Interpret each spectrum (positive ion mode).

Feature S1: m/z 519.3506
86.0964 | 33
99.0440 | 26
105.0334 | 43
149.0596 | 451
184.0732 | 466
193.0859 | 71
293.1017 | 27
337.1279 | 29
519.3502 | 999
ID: Low-mass fragments fit 99.0440 C5H7O2+, 86.0964 C5H12N+. Retention time: 6.2 min.

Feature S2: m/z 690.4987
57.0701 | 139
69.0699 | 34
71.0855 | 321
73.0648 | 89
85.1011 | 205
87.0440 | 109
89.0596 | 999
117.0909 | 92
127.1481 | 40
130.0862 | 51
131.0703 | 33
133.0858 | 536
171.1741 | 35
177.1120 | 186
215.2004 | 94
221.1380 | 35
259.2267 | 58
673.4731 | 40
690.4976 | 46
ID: Tentatively CCCCCCCCCOCCOCCOCCOCCOCCOCCOCCOCCOCCOCCOCCOCCO (C33H68O13, [M+NH4]+). Confidence 0.53. Retention time: 6.2 min.
Peak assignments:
- m/z 57.0701 C4H9+
- m/z 71.0855 C5H11+
- m/z 73.0648 C4H9O+
- m/z 85.1011 C6H13+
- m/z 87.0440 C4H7O2+
- m/z 89.0596 C4H9O2+
- m/z 117.0909 C6H13O2+
- m/z 127.1481 C9H19+
- m/z 133.0858 C6H13O3+
- m/z 177.1120 C8H17O4+
- m/z 215.2004 C13H27O2+
- m/z 259.2267 C15H31O3+
- m/z 673.4731 C33H69O13+ (loss of NH3)
- m/z 690.4976 C33H72NO13+ (precursor)
Possible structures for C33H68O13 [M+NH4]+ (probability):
- 53% CCCCCCCCCOCCOCCOCCOCCOCCOCCOCCOCCOCCOCCOCCOCCO
- 47% none of these

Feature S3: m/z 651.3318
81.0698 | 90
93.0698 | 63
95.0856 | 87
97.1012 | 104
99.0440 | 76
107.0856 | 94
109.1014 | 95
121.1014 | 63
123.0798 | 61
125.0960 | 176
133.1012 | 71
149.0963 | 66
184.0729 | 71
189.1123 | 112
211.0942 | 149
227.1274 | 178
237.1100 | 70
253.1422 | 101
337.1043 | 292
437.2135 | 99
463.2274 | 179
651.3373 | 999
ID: Tentative composition C32H52NaO12+. This ion alone may not settle the call. Confidence 0.57. Retention time: 6.1 min.
Peak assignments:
- m/z 81.0698 C6H9+
- m/z 93.0698 C7H9+
- m/z 95.0856 C7H11+
- m/z 97.1012 C7H13+
- m/z 99.0440 C5H7O2+
- m/z 107.0856 C8H11+
- m/z 109.1014 C8H13+
- m/z 121.1014 C9H13+
- m/z 123.0798 C8H11O+
- m/z 125.0960 C8H13O+
- m/z 133.1012 C10H13+
- m/z 149.0963 C10H13O+
- m/z 184.0729 C9H12O4+•
- m/z 189.1123 C9H17O4+
- m/z 211.0942 C9H16NaO4+
- m/z 227.1274 C12H19O4+
- m/z 237.1100 C11H18NaO4+
- m/z 437.2135 C21H34NaO8+
- m/z 651.3373 C32H52NaO12+ (precursor)

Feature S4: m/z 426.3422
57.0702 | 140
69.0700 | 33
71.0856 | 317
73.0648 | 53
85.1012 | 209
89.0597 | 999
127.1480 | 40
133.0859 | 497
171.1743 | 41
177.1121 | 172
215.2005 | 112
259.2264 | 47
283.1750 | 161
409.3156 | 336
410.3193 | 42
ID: Tentatively CCCCCCCCCOCCOCCOCCOCCOCCOCCO (C21H44O7, [M+NH4]+). Class: Organooxygen compounds. Confidence 0.64. Retention time: 6.1 min.
Peak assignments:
- m/z 57.0702 C4H9+
- m/z 71.0856 C5H11+
- m/z 73.0648 C4H9O+
- m/z 85.1012 C6H13+
- m/z 89.0597 C4H9O2+
- m/z 133.0859 C6H13O3+
- m/z 171.1743 C11H23O+
- m/z 177.1121 C8H17O4+
- m/z 215.2005 C13H27O2+
- m/z 283.1750 C12H27O7+
- m/z 409.3156 C21H45O7+ (loss of NH3)
Possible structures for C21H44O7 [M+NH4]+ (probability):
- 64% CCCCCCCCCOCCOCCOCCOCCOCCOCCO
- 36% none of these

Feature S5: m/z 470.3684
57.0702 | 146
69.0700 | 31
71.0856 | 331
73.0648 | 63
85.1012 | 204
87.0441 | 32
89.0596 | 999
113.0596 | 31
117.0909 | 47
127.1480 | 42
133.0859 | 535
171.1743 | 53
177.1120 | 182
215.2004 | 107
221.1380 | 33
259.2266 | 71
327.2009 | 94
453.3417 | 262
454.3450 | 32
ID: Tentatively CCCCCCCCCOCCOCCOCCOCCOCCOCCOCCO (C23H48O8, [M+NH4]+). Confidence 0.61. Retention time: 6.1 min.
Peak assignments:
- m/z 57.0702 C4H9+
- m/z 71.0856 C5H11+
- m/z 73.0648 C4H9O+
- m/z 85.1012 C6H13+
- m/z 89.0596 C4H9O2+
- m/z 117.0909 C6H13O2+
- m/z 127.1480 C9H19+
- m/z 133.0859 C6H13O3+
- m/z 171.1743 C11H23O+
- m/z 177.1120 C8H17O4+
- m/z 215.2004 C13H27O2+
- m/z 327.2009 C14H31O8+
- m/z 453.3417 C23H49O8+ (loss of NH3)
Possible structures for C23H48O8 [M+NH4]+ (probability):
- 61% CCCCCCCCCOCCOCCOCCOCCOCCOCCOCCO
- 39% none of these

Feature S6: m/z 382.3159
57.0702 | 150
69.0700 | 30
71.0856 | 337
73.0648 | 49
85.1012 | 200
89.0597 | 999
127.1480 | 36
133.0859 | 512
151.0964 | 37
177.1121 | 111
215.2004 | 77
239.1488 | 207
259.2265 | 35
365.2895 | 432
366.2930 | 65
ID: Tentatively 3,6,9,12,15-Pentaoxatetracosan-1-ol, CCCCCCCCCOCCOCCOCCOCCOCCO or a related isomer (C19H40O6, [M+NH4]+). Confidence 0.51. Retention time: 6.1 min.
Peak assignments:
- m/z 57.0702 C4H9+
- m/z 71.0856 C5H11+
- m/z 73.0648 C4H9O+
- m/z 85.1012 C6H13+
- m/z 89.0597 C4H9O2+
- m/z 133.0859 C6H13O3+
- m/z 177.1121 C8H17O4+
- m/z 239.1488 C10H23O6+
- m/z 365.2895 C19H41O6+ (loss of NH3)
Possible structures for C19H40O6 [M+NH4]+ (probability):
- 37% 3,6,9,12,15-Pentaoxatetracosan-1-ol, CCCCCCCCCOCCOCCOCCOCCOCCO
- 7% CCC(C)CCCCCOCCOCCOCCOCCOCCO
- 7% CCCCCCC(C)COCCOCCOCCOCCOCCO
- 5% CCCC(C)CCCCOCCOCCOCCOCCOCCO
- 5% CCCCCC(C)CCOCCOCCOCCOCCOCCO
- 39% none of these

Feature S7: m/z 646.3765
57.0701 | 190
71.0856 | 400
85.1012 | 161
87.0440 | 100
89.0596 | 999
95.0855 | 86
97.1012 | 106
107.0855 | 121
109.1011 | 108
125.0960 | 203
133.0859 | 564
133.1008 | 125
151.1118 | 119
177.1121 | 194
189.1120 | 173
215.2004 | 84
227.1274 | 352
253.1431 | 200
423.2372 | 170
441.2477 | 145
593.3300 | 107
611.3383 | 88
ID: Tentative composition C32H56NO12+. This ion alone may not settle the call. Confidence 0.54. Retention time: 6.1 min.
Peak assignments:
- m/z 57.0701 C4H9+
- m/z 71.0856 C5H11+
- m/z 85.1012 C6H13+
- m/z 87.0440 C4H7O2+
- m/z 89.0596 C4H9O2+
- m/z 95.0855 C7H11+
- m/z 97.1012 C7H13+
- m/z 107.0855 C8H11+
- m/z 109.1011 C8H13+
- m/z 125.0960 C8H13O+
- m/z 133.0859 C6H13O3+
- m/z 133.1008 C10H13+
- m/z 151.1118 C10H15O+
- m/z 177.1121 C8H17O4+
- m/z 189.1120 C9H17O4+
- m/z 215.2004 C13H27O2+
- m/z 227.1274 C12H19O4+
- m/z 253.1431 C14H21O4+
- m/z 423.2372 C23H35O7+
- m/z 441.2477 C23H37O8+
- m/z 593.3300 C32H49O10+ (loss of 2 H2O + NH3)

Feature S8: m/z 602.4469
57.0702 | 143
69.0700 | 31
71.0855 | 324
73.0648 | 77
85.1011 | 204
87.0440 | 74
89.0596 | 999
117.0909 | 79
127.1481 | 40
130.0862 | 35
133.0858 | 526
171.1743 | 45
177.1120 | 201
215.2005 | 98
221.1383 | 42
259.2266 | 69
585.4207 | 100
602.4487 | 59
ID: Tentatively CCCCCCCCCOCCOCCOCCOCCOCCOCCOCCOCCOCCOCCO (C29H60O11, [M+NH4]+). Class: Organooxygen compounds. Confidence 0.60. Retention time: 6.1 min.
Peak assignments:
- m/z 57.0702 C4H9+
- m/z 71.0855 C5H11+
- m/z 73.0648 C4H9O+
- m/z 85.1011 C6H13+
- m/z 87.0440 C4H7O2+
- m/z 89.0596 C4H9O2+
- m/z 117.0909 C6H13O2+
- m/z 127.1481 C9H19+
- m/z 133.0858 C6H13O3+
- m/z 171.1743 C11H23O+
- m/z 177.1120 C8H17O4+
- m/z 215.2005 C13H27O2+
- m/z 221.1383 C10H21O5+
- m/z 259.2266 C15H31O3+
- m/z 585.4207 C29H61O11+ (loss of NH3)
- m/z 602.4487 C29H64NO11+ (precursor)
Possible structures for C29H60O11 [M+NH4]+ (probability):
- 60% CCCCCCCCCOCCOCCOCCOCCOCCOCCOCCOCCOCCOCCO
- 40% none of these

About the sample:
Source given for the study: built environment
Mass spectrometer: Q Exactive
Material: metal surface swab
Setting: office building
Method: C18 positive ESI Q Exactive Plus
Extract: 50% ethanol
Surface location: door_handle_labOrOffice
Title: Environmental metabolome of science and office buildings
